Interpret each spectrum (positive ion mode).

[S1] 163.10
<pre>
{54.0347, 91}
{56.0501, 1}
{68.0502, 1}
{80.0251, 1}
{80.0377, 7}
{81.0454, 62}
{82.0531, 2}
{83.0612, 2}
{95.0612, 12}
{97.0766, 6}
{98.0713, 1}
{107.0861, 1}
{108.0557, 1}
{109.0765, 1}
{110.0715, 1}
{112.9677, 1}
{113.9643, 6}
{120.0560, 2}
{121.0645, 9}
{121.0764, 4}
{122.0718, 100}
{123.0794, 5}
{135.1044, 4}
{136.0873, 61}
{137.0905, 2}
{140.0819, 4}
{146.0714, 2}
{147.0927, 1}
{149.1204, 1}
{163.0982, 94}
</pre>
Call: By mass alone: 136.0873 C7H10N3+, 121.0645 C8H9O+. Retention time: 592 s.

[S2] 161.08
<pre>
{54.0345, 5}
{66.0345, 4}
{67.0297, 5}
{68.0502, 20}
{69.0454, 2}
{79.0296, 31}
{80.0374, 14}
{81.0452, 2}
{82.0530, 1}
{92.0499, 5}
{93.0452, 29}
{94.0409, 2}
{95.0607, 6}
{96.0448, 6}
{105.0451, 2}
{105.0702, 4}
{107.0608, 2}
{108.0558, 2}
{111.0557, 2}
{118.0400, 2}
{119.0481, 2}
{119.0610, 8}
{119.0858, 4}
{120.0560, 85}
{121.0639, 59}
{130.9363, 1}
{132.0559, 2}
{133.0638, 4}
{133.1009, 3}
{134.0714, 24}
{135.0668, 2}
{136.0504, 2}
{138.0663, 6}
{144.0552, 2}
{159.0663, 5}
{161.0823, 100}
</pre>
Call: By mass alone: 159.0663 C8H7N4+, 96.0448 C5H6NO+, 95.0607 C5H7N2+, 93.0452 C5H5N2+, 92.0499 C6H6N+, 79.0296 C4H3N2+, 67.0297 C3H3N2+. Retention time: 589 s.

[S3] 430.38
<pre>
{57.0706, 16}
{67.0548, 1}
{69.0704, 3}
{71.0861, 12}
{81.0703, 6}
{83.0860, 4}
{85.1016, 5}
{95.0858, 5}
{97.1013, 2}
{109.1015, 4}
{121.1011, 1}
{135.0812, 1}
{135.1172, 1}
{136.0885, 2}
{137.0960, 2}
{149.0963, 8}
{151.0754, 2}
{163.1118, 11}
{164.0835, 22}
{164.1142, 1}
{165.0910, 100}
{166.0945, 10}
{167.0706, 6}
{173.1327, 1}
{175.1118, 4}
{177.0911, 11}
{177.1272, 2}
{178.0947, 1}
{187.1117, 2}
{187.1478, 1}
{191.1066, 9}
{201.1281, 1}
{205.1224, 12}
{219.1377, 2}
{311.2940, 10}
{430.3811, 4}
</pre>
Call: By mass alone: 167.0706 C9H11O3+, 163.1118 C11H15O+, 149.0963 C10H13O+, 81.0703 C6H9+, 71.0861 C5H11+. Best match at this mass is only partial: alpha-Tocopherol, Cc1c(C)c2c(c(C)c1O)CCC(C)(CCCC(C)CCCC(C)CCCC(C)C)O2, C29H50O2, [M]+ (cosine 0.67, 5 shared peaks). Retention time: 584 s.

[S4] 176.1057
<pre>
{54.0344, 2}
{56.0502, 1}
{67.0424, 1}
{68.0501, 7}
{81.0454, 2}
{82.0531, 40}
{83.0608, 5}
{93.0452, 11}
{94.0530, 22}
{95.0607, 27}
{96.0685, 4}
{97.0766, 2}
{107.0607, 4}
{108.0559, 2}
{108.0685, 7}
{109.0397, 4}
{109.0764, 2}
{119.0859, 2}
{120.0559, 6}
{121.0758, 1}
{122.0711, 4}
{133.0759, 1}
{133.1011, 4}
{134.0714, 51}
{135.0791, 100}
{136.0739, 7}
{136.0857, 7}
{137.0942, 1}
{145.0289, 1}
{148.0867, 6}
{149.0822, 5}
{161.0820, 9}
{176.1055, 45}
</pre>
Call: By mass alone: 161.0820 C8H9N4+, 149.0822 C7H9N4+, 148.0867 C8H10N3+, 134.0714 C7H8N3+, 120.0559 C6H6N3+, 68.0501 C4H6N+. Retention time: 585 s.

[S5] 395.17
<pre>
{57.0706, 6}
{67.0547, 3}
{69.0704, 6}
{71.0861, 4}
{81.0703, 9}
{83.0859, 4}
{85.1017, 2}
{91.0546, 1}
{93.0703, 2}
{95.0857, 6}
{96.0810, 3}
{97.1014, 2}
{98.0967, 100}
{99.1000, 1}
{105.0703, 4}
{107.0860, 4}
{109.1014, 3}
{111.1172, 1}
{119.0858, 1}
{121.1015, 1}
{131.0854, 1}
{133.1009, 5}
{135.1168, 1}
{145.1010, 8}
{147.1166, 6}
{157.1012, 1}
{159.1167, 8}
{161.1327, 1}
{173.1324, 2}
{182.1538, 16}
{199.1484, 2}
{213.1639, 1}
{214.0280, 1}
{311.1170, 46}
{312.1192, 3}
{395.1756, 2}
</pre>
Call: By mass alone: 159.1167 C12H15+, 147.1166 C11H15+, 145.1010 C11H13+, 133.1009 C10H13+, 98.0967 C6H12N+, 95.0857 C7H11+, 81.0703 C6H9+, 69.0704 C5H9+. Retention time: 583 s.

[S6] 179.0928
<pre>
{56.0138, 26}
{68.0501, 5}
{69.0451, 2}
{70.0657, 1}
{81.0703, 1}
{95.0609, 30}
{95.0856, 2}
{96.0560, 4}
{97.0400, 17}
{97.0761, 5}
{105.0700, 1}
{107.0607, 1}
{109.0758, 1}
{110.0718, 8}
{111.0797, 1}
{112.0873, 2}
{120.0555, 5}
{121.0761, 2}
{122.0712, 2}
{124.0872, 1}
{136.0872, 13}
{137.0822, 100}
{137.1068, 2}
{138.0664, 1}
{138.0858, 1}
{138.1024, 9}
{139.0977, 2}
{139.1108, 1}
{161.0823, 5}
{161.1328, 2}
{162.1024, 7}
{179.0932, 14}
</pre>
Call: By mass alone: 137.0822 C6H9N4+, 136.0872 C7H10N3+, 120.0555 C6H6N3+, 110.0718 C5H8N3+, 97.0400 C4H5N2O+, 95.0609 C5H7N2+, 68.0501 C4H6N+. Retention time: 583 s.

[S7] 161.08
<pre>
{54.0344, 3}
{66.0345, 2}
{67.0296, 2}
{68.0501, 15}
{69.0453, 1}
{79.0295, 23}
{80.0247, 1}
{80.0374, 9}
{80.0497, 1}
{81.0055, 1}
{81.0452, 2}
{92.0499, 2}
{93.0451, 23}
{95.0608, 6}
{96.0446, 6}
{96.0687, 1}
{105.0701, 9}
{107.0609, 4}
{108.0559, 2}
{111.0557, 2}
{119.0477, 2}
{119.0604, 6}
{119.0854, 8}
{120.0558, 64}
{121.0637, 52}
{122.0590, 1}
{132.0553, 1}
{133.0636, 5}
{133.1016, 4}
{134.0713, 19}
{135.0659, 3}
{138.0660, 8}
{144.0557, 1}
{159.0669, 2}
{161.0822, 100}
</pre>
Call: By mass alone: 107.0609 C6H7N2+, 96.0446 C5H6NO+, 95.0608 C5H7N2+, 93.0451 C5H5N2+, 79.0295 C4H3N2+, 68.0501 C4H6N+, 54.0344 C3H4N+. Retention time: 585 s.

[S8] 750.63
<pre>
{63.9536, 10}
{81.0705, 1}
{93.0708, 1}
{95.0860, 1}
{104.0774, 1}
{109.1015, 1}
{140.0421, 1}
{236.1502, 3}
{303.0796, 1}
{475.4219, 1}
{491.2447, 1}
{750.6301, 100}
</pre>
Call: By mass alone: 109.1015 C8H13+, 95.0860 C7H11+, 81.0705 C6H9+. Retention time: 585 s.

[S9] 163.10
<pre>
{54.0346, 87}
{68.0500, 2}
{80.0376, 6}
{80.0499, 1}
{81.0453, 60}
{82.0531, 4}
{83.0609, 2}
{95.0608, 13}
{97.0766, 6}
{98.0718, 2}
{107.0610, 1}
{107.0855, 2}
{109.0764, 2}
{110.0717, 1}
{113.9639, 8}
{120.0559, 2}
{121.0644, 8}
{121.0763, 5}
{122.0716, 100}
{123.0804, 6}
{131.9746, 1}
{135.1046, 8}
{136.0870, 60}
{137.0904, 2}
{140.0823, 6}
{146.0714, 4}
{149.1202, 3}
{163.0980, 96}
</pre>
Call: By mass alone: 123.0804 C8H11O+, 122.0716 C6H8N3+, 95.0608 C5H7N2+, 81.0453 C4H5N2+. Retention time: 587 s.

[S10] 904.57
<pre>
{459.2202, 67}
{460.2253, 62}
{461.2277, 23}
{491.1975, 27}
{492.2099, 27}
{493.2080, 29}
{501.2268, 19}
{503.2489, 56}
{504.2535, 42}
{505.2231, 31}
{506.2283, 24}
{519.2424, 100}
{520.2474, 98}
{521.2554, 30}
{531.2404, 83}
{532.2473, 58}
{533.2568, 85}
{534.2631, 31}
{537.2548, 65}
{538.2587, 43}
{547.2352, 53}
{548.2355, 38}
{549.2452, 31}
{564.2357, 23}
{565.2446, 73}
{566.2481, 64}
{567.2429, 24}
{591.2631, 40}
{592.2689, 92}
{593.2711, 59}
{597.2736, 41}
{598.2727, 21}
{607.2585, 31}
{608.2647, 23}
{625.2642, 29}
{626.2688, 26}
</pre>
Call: Tentative composition C55H75N4O7+. Class: Tetrapyrroles and derivatives. The selected precursor is its M+1 isotope peak. Retention time: 593 s.

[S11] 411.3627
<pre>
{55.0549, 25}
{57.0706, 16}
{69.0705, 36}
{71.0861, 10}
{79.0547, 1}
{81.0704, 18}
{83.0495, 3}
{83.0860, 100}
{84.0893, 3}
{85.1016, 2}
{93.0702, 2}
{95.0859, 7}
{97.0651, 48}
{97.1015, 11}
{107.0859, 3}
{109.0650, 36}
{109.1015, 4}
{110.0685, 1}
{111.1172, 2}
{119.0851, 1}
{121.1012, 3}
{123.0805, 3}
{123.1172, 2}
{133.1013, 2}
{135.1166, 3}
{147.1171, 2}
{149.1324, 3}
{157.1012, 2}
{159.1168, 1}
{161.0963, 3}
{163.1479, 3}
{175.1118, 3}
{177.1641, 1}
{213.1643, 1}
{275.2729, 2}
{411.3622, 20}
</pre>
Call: By mass alone: 109.0650 C7H9O+, 97.1015 C7H13+, 97.0651 C6H9O+, 95.0859 C7H11+, 83.0860 C6H11+, 81.0704 C6H9+, 71.0861 C5H11+, 69.0705 C5H9+. Retention time: 583 s.

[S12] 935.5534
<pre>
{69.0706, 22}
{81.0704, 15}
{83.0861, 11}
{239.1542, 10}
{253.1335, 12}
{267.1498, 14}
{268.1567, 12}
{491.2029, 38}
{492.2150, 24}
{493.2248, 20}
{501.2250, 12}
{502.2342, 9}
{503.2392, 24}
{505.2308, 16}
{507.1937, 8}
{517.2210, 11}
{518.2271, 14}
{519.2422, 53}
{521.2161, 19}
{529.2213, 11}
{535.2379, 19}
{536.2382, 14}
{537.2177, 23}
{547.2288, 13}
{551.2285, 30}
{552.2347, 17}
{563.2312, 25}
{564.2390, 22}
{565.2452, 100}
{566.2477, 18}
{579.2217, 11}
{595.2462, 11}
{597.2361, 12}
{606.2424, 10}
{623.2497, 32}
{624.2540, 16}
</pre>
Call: By mass alone: 83.0861 C6H11+, 81.0704 C6H9+. Retention time: 588 s.

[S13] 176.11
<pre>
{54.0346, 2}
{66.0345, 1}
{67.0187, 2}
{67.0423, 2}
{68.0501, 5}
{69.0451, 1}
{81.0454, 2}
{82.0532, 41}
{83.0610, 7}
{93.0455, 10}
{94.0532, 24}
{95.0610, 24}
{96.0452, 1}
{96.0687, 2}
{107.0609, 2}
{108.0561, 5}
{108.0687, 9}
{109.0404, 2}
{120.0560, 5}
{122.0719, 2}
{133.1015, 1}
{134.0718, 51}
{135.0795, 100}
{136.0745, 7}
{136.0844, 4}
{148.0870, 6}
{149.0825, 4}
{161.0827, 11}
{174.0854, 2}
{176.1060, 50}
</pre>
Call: Unknown. Retention time: 592 s.

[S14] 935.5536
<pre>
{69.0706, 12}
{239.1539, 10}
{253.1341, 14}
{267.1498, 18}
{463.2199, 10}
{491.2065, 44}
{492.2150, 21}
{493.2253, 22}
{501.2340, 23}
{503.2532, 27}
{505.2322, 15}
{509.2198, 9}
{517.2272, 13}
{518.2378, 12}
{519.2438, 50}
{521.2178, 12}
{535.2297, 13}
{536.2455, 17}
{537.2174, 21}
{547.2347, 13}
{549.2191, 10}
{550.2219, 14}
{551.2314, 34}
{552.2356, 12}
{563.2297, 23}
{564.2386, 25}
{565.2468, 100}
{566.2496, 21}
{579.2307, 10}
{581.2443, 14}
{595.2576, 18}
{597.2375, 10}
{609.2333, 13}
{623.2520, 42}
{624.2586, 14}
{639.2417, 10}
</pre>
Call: Not annotated. Retention time: 592 s.

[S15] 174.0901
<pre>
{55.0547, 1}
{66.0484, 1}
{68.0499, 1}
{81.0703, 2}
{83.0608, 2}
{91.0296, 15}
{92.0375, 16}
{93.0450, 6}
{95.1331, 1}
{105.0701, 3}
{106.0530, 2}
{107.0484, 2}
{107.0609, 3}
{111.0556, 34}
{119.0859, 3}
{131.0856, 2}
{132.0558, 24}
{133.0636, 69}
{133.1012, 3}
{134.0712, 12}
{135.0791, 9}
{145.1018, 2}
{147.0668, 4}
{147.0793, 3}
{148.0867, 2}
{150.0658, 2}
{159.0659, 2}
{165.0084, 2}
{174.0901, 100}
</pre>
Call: By mass alone: 147.0668 C7H7N4+, 134.0712 C7H8N3+, 132.0558 C7H6N3+. Retention time: 586 s.

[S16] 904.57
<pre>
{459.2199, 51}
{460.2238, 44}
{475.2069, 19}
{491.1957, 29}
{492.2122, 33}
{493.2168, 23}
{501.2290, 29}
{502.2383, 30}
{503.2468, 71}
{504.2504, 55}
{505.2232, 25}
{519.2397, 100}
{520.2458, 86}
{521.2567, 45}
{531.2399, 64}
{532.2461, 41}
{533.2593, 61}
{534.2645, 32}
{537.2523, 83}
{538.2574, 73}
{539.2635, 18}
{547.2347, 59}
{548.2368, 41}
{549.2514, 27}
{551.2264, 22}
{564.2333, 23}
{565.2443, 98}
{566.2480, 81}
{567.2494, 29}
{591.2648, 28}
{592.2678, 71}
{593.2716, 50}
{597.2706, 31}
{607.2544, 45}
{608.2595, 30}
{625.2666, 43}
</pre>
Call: Tentative composition C55H75N4O7+. Class: Tetrapyrroles and derivatives. The selected precursor is its M+1 isotope peak. Retention time: 589 s.

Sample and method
Organism or sample type: Euphorbiaceae
Mass spectrometer: Q-Exactive Plus
Preparation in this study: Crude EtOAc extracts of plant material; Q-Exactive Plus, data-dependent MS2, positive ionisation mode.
Setting: New Caledonia
Extract: ethyl acetate
Material: plant crude extract
Method: Q-Exactive Plus, ddMS2, positive mode
Data set: New Caledonian Euphorbiaceae part1
Keywords: euphorbiaceae, new-caledonia
